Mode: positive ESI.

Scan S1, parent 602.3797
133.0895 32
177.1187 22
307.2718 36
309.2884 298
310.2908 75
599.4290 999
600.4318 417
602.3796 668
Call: Ion formula probably C29H58NNaO8P+. This ion alone may not settle the call. Much of the strong signal is not assigned to this ion. tR 8.7 min.

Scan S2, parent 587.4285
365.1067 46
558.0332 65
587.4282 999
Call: Ion formula probably C40H57O3+. The selected precursor is its M+2 isotope peak. tR 8.9 min.

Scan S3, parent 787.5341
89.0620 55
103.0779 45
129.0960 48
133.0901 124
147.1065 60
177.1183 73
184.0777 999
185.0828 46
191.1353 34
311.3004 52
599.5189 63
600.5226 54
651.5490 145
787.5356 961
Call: Ion formula probably C42H77NO10P+. The selected precursor is its M+1 isotope peak. tR 9.4 min.

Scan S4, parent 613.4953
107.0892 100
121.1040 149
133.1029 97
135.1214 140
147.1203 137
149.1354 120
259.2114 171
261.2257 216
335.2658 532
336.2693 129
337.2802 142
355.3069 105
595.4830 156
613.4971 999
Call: Unknown. tR 9.6 min.

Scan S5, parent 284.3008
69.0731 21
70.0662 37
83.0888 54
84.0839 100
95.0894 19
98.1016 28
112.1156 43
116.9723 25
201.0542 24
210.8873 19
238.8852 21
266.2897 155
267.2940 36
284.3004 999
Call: Precursor loses H2O to 266.2897. Small ions: 70.0662 C4H8N+. Often a marker: 70.0662 (proline immonium); isomers are possible. tR 9.8 min.

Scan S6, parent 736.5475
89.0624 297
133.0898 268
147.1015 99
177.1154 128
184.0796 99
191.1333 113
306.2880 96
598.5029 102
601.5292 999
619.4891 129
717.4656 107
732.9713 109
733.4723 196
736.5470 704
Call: Unassigned. tR 10.0 min.

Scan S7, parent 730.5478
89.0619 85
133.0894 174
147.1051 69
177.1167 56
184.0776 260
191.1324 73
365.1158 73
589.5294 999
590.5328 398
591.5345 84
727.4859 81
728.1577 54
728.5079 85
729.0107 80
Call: Ion formula probably C41H78O8P+. The selected precursor is its M+1 isotope peak. tR 10.1 min.

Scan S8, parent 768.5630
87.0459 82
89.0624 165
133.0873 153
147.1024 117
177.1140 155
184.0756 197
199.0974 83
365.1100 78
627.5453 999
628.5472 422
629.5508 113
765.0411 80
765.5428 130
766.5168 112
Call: Ion formula probably C43H78NO10+. Confidence 0.52. tR 10.5 min.
Fragment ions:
199.0974 C10H15O4+
184.0756 C12H10NO+
147.1024 C7H15O3+

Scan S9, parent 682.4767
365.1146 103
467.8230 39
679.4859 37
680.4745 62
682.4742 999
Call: Ion formula probably C42H67NO4P+. The selected precursor is its M+2 isotope peak. tR 11.6 min.

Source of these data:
Source given for the study: food metagenome
Mass spectrometer: maXis
Extract: ethanol-water
Material: food
Method: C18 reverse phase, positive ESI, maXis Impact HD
Data set: GFOP - Food - Plate1-26;28
